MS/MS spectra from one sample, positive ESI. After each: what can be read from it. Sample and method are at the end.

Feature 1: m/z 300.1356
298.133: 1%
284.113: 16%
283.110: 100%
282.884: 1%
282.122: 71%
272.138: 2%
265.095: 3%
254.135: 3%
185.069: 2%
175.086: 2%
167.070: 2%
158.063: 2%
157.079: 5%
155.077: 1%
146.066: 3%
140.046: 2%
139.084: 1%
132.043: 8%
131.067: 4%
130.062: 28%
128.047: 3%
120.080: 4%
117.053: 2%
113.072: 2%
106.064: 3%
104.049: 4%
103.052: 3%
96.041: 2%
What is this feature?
Ion C16H18N3O3+, likely [M+H]+ of C16H17N3O3; structure open. RT 7.1 min.

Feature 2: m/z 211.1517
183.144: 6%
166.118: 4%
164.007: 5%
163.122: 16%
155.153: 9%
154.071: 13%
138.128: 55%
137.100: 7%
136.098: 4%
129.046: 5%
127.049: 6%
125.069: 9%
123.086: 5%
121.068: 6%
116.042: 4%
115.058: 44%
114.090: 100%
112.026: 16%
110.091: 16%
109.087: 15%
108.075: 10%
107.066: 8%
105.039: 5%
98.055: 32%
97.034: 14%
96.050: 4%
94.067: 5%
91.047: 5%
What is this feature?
Small ions: 155.153 C9H19N2+. Formula: undetermined. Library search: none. RT 7.4 min.

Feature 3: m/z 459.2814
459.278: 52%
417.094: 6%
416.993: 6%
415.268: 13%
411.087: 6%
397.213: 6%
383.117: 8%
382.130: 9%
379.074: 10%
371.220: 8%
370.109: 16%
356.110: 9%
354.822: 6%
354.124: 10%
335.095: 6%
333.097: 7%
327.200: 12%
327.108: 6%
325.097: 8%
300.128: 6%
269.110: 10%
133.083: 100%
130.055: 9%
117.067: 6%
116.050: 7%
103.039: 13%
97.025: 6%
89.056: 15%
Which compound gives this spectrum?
Tentative composition C20H43O11+. RT 7.6 min.

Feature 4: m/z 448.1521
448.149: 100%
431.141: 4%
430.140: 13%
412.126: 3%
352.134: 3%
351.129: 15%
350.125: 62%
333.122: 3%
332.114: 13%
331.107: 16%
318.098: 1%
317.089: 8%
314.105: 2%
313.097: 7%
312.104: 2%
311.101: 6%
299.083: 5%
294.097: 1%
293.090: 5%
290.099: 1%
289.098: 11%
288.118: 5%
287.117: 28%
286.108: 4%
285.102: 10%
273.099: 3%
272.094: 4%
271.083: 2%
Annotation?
Mass differences fit H2O to 430.140. Formula candidates: C22H27NO7P+ (97% of fragment height); C24H22N3O6+ (97% of fragment height). The first would be C22H26NO7P as [M+H]+. Under C22H27NO7P+: assigned ions: 430.140 C22H25NO6P+, 412.126 C22H23NO5P+, 333.122 C18H22O4P+, 331.107 C18H20O4P+, 317.089 C17H18O4P+, 313.097 C18H18O3P+, 311.101 C15H20O5P+, 299.083 C17H16O3P+, 293.090 C15H18O4P+, 289.098 C16H18O3P+. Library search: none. RT 7.7 min.

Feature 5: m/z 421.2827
212.153: 6%
211.150: 45%
194.118: 1%
184.157: 1%
183.151: 9%
166.123: 6% [C10H16NO+]
155.155: 8% [C9H19N2+]
155.082: 2%
154.074: 24%
153.069: 2%
139.131: 4%
138.126: 59% [C9H16N+]
137.066: 2%
127.085: 13% [C6H11N2O+]
126.122: 2%
126.076: 2%
125.068: 2%
124.073: 1%
115.092: 5%
114.090: 100% [C6H12NO+]
113.069: 2%
112.024: 2%
110.059: 6% [C6H8NO+]
99.078: 1%
98.057: 15%
96.074: 2%
What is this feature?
Tentative composition C22H37N4O4+. Confidence 0.65. RT 7.8 min.
Structure candidates for C11H18N2O2 [2M+H]+, most likely first: 0.30 Cyclo(proline-leucine), CC(C)CC1NC(=O)C2CCCN2C1=O | 0.70 something else

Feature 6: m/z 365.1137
365.113: 100% [precursor]
363.126: 3%
362.117: 1%
349.096: 1%
348.110: 4%
347.102: 20% [C20H15N2O4+ loss of H2O]
346.125: 1%
331.121: 1%
329.084: 6%
302.093: 1%
301.100: 3%
300.087: 4% [C16H14NO5+ loss of C4H3N]
299.077: 5%
287.091: 1% [C16H15O5+ loss of C4H2N2]
286.122: 1%
285.100: 4% [C19H13N2O+ loss of CH4O4]
284.094: 5%
283.087: 9% [C19H11N2O+ loss of CH6O4]
279.143: 1%
277.136: 2%
272.090: 4% [C15H14NO4+ loss of C5H3NO]
271.083: 10%
267.101: 2% [C17H15O3+ loss of C3H2N2O2]
266.081: 1% [C16H12NO3+ loss of C4H5NO2]
259.091: 1%
256.102: 3%
255.097: 4%
123.043: 1% [C7H7O2+]
Which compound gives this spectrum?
Ion C20H17N2O5+, likely [M+H]+ of C20H16N2O5; structure open. Confidence 0.75. RT 7.9 min.
Structure candidates for C20H16N2O5 [M+H]+, most likely first: 0.11 O=C(O)c1cc(Nc2cccc(O)c2)c(C(=O)O)cc1Nc1ccccc1 (in silico) | 0.05 O=C(O)c1cc(Nc2ccccc2)c(C(=O)O)c(O)c1Nc1ccccc1 (in silico) | 0.84 something else

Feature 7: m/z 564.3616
564.356: 29% [precursor]
549.333: 5%
548.331: 23%
547.330: 100% [C24H51O13+ loss of NH3]
529.317: 1%
504.303: 2%
503.303: 7% [C22H47O12+ (*OCCOCCOCCOCCOCCOCCOCCOCCOCCOCCOCCO)]
460.276: 1%
459.280: 5% [C20H43O11+ (*OCCOCCOCCOCCOCCOCCOCCOCCOCCOCCO)]
441.267: 2%
415.255: 3%
397.240: 3%
371.224: 4%
353.215: 5%
327.200: 3%
309.188: 7% [C14H29O7+ (*CCOCCOCCOCCOCCOCCOCCO)]
283.174: 3%
265.162: 3%
177.112: 2%
133.085: 15% [C6H13O3+ (*CCOCCOCCO)]
What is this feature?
[M+NH4]+ of C24H50O13, probably dodecaethylene glycol, OCCOCCOCCOCCOCCOCCOCCOCCOCCOCCOCCOCCO. Class: Organooxygen compounds. Confidence 0.81. RT 8.3 min.
Structure candidates for C24H50O13 [M+NH4]+, most likely first: 0.81 dodecaethylene glycol, OCCOCCOCCOCCOCCOCCOCCOCCOCCOCCOCCOCCO | 0.19 something else

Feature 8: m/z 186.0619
128.031: 4%
127.036: 9%
126.035: 100% [C6H8NS+ loss of C2H4O2]
114.025: 1%
113.028: 13%
112.020: 20% [C5H6NS+ loss of C3H6O2]
99.023: 15%
98.007: 2%
97.005: 7%
What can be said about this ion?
Ion C8H12NO2S+, likely [M+H]+ of C8H11NO2S; structure open. Confidence 0.85. RT 8.8 min.
Structure candidates for C8H11NO2S [M+H]+, most likely first: 0.49 CC(=O)OCCc1scnc1C | 0.51 something else

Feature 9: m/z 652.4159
652.409: 95% [precursor]
637.390: 7%
636.385: 35%
635.383: 100% [C28H59O15+ loss of NH3]
617.369: 1%
592.361: 1%
591.356: 6% [C26H55O14+ (*OCCOCCOCCOCCOCCOCCOCCOCCOCCOCCOCCOCCOCCO)]
548.337: 1%
547.331: 3%
529.320: 1%
503.304: 2%
485.291: 2%
459.273: 1%
441.267: 3%
415.254: 2%
398.245: 1%
397.242: 4%
371.229: 2%
354.220: 1%
353.216: 5% [C16H33O8+ (*CCOCCOCCOCCOCCOCCOCCOCCO)]
327.200: 2%
309.189: 6% [C14H29O7+ (*CCOCCOCCOCCOCCOCCOCCO)]
283.173: 1%
265.162: 2%
133.085: 12% [C6H13O3+ (*CCOCCOCCO)]
What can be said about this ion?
[M+NH4]+ of C28H58O15, probably HO-PEG14-OH, OCCOCCOCCOCCOCCOCCOCCOCCOCCOCCOCCOCCOCCOCCO. Class: Organooxygen compounds. Confidence 0.78. RT 8.8 min.
Structure candidates for C28H58O15 [M+NH4]+, most likely first: 0.78 HO-PEG14-OH, OCCOCCOCCOCCOCCOCCOCCOCCOCCOCCOCCOCCOCCOCCO | 0.22 something else

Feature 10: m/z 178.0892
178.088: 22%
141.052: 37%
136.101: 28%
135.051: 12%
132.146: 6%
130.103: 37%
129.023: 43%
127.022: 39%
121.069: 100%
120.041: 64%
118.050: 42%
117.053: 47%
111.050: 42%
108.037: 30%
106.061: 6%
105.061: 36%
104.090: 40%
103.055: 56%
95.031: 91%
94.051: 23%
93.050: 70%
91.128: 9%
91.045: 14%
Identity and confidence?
Mass differences fit C2H5NO2 to 103.055. Formula: undetermined. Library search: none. RT 9.0 min.

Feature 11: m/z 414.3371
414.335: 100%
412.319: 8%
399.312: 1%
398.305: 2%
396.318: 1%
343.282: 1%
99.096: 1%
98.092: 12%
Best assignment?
Ion C27H44NO2+, likely [M+H]+ of C27H43NO2; structure open. RT 9.4 min.

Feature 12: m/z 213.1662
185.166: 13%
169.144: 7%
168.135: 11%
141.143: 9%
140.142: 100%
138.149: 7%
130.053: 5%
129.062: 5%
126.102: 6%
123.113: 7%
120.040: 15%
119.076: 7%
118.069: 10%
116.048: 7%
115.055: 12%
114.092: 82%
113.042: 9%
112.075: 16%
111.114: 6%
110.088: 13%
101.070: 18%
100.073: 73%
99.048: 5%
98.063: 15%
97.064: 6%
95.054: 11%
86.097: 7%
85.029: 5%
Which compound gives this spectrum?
Formula: undetermined. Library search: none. RT 9.4 min.

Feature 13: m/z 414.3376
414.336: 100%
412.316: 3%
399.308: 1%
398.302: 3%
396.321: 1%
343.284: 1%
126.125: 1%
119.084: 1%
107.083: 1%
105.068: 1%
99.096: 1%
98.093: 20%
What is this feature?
Ion C27H44NO2+, likely [M+H]+ of C27H43NO2; structure open. RT 9.5 min.

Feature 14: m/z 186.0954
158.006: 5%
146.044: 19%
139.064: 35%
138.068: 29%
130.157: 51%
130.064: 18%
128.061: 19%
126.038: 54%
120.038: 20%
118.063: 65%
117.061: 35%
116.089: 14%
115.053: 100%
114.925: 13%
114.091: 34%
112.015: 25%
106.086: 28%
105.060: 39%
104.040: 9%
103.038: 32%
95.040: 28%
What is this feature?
Small ions: 106.086 C4H12NO2+. Formula: undetermined. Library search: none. RT 10.5 min.

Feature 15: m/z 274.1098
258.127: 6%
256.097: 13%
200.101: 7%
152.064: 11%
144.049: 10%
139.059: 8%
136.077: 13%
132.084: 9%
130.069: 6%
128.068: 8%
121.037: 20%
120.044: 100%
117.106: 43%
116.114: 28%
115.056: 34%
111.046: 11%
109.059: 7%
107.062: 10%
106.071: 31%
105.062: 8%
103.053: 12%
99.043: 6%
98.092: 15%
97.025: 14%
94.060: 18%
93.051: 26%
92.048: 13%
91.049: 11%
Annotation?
Mass differences fit H2O to 256.097. Formula: undetermined. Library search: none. RT 10.9 min.

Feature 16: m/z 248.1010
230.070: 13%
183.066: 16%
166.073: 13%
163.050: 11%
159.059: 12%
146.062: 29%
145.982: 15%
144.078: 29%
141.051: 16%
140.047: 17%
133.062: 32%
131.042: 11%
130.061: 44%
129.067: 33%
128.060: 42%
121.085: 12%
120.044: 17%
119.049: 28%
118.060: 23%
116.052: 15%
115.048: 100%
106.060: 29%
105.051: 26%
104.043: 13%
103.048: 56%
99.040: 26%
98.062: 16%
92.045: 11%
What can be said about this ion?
Small ions: 115.048 C4H7N2O2+, 103.048 C3H7N2O2+. Formula: undetermined. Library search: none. RT 11.7 min.

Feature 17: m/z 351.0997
349.189: 10%
335.097: 18%
334.088: 21%
333.088: 99% [C19H13N2O4+ loss of H2O]
318.081: 8%
317.092: 27%
316.075: 23%
315.077: 100% [C19H11N2O3+ loss of 2 H2O]
313.123: 6%
306.069: 5%
305.088: 5% [C18H13N2O3+ loss of CH2O2]
304.096: 11%
291.078: 8% [C17H11N2O3+ loss of C2H4O2]
290.091: 16%
289.086: 12%
287.075: 11%
286.175: 5%
271.083: 16%
261.107: 5%
259.084: 8% [C17H11N2O+ loss of C2H4O4]
144.041: 8%
138.050: 8%
130.054: 7%
121.046: 5%
120.042: 31%
106.060: 6%
104.046: 5%
102.080: 5%
Annotation?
Tentative composition C19H15N2O5+. This ion alone may not settle the call. Confidence 0.85. RT 12.8 min.

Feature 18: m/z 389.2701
373.255: 8%
372.257: 25%
371.259: 100% [C24H35O3+ loss of H2O]
370.143: 4%
355.246: 5%
354.250: 38%
353.247: 100% [C24H33O2+ loss of 2 H2O]
343.259: 7% [C23H35O2+ loss of CH2O2]
336.240: 10%
335.233: 28% [C24H31O+ loss of 3 H2O]
331.170: 14%
325.247: 8% [C23H33O+ loss of CH2O2 + H2O]
317.225: 6% [C24H29+ loss of H8O4]
311.232: 4% [C22H31O+ loss of C2H6O3]
307.238: 13% [C23H31+ loss of CH6O4]
283.211: 5%
278.095: 8%
155.071: 5% [C8H11O3+]
142.072: 4%
129.063: 6%
120.041: 21%
117.066: 9%
109.099: 5% [C8H13+]
108.089: 4%
107.086: 9% [C8H11+]
106.060: 4%
105.066: 16%
91.049: 5%
Best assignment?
Ion C24H37O4+, likely [M+H]+ of C24H36O4; structure open. Class: Steroids and steroid derivatives. Confidence 0.76. RT 12.9 min.

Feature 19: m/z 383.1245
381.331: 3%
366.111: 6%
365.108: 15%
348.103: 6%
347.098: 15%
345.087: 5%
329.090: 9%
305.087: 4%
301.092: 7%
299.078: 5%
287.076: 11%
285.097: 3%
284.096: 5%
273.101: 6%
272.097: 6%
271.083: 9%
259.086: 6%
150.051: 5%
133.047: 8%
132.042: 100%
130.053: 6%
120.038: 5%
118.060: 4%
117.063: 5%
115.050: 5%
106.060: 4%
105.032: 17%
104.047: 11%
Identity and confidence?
Mass differences fit H2O to 365.108, 2 H2O to 347.098. Formula candidates: C20H19N2O6+ (89% of fragment height). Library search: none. RT 13.4 min.

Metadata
Source: Streptomyces
Acquired on: micrOTOF-Q II
Preparation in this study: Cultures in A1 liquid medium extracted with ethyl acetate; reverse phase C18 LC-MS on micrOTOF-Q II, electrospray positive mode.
Insecticidal activity class: A
Extract: ethyl acetate
Medium: A1 liquid medium
Material: bacterial culture extract
Method: C18 reverse phase, ESI positive, micrOTOF-Q II
Study: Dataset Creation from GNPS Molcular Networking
